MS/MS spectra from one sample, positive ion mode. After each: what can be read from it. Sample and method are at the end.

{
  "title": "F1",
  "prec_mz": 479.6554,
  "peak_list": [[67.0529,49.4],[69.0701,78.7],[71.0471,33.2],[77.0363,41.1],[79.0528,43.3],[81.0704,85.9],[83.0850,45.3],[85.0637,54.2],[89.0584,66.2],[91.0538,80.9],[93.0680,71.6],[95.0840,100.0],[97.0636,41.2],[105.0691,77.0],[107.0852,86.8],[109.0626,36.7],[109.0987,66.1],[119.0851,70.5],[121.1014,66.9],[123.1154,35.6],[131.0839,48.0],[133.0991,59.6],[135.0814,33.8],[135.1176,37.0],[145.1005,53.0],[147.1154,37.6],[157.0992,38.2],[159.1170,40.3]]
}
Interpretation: Small ions: 159.1170 C12H15+, 121.1014 C9H13+, 107.0852 C8H11+, 81.0704 C6H9+, 69.0701 C5H9+. Retention 11.3 min.

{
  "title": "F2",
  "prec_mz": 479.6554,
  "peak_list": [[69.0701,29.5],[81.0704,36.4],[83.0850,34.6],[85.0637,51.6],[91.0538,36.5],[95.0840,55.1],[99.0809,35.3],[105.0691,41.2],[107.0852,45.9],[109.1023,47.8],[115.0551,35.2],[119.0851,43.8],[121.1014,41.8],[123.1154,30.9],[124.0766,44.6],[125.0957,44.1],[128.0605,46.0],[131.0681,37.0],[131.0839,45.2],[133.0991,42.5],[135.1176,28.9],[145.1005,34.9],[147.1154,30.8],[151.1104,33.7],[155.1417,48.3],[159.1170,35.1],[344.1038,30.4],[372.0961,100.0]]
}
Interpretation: Small ions: 159.1170 C12H15+, 121.1014 C9H13+, 107.0852 C8H11+, 99.0809 C6H11O+, 81.0704 C6H9+, 69.0701 C5H9+. Retention 11.3 min.

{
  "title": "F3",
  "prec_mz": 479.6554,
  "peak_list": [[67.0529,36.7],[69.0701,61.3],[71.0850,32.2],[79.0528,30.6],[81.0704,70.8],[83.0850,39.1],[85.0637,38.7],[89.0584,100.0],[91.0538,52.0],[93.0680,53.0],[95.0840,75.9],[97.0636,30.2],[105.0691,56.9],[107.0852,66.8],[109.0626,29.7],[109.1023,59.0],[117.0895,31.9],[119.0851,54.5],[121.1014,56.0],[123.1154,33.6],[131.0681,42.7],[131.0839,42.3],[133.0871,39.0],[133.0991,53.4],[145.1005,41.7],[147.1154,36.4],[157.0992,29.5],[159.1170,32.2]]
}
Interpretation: Small ions: 159.1170 C12H15+, 121.1014 C9H13+, 107.0852 C8H11+, 81.0704 C6H9+, 69.0701 C5H9+. Retention 11.5 min.

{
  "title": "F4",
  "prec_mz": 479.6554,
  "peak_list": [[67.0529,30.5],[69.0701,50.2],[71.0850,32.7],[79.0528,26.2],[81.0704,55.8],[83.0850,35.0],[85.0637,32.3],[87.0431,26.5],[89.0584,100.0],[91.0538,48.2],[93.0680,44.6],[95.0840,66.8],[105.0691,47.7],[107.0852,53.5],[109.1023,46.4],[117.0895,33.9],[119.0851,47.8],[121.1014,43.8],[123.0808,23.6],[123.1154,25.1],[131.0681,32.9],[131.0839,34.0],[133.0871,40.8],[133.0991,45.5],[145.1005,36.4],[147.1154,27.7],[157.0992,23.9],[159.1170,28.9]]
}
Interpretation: Small ions: 159.1170 C12H15+, 123.0808 C8H11O+, 121.1014 C9H13+, 107.0852 C8H11+, 81.0704 C6H9+, 69.0701 C5H9+. Retention 11.5 min.

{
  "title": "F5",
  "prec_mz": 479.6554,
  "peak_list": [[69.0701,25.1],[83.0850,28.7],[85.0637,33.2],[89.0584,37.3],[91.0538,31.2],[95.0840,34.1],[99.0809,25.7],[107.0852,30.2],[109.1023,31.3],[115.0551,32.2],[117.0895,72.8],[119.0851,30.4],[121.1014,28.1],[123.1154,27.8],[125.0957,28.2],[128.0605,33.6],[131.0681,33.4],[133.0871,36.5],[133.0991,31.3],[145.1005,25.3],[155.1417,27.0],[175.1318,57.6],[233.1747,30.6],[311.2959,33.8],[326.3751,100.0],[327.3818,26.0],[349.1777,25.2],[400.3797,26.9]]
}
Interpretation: Small ions: 121.1014 C9H13+, 107.0852 C8H11+, 99.0809 C6H11O+, 69.0701 C5H9+. Retention 11.5 min.

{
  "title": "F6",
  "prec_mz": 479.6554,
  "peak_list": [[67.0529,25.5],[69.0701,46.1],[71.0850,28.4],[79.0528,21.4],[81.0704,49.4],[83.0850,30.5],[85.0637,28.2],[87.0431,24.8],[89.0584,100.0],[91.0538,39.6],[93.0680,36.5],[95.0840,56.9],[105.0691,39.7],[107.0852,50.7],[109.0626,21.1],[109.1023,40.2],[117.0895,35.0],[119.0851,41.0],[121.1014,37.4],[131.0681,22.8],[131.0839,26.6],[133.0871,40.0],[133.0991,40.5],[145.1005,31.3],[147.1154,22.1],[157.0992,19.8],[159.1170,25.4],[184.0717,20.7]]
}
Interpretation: Small ions: 159.1170 C12H15+, 121.1014 C9H13+, 107.0852 C8H11+, 81.0704 C6H9+, 69.0701 C5H9+. Retention 11.5 min.

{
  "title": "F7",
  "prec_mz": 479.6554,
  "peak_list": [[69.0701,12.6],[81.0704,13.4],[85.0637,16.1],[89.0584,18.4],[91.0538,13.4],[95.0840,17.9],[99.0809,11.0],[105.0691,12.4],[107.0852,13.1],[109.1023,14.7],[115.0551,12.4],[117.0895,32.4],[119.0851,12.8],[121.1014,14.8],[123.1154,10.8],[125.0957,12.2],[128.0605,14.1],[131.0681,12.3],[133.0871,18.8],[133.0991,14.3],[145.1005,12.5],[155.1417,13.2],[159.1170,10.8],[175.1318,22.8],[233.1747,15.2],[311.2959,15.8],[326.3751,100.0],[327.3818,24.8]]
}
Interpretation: Small ions: 159.1170 C12H15+, 121.1014 C9H13+, 107.0852 C8H11+, 99.0809 C6H11O+, 81.0704 C6H9+, 69.0701 C5H9+. Retention 11.5 min.

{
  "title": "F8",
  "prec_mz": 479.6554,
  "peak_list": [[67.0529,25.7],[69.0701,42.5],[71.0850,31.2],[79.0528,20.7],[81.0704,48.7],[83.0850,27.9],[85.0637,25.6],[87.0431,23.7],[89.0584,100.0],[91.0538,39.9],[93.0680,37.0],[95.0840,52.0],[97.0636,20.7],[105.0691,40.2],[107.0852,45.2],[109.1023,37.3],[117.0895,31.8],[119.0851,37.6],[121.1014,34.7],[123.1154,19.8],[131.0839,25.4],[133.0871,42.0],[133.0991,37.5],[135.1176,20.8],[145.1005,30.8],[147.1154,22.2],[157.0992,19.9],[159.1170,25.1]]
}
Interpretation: Small ions: 159.1170 C12H15+, 121.1014 C9H13+, 107.0852 C8H11+, 81.0704 C6H9+, 69.0701 C5H9+. Retention 11.5 min.

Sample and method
Organism listed for the study: Water
Method: in-house method, reversed-phase LC-HRMS
Material: river water passive sampler extract
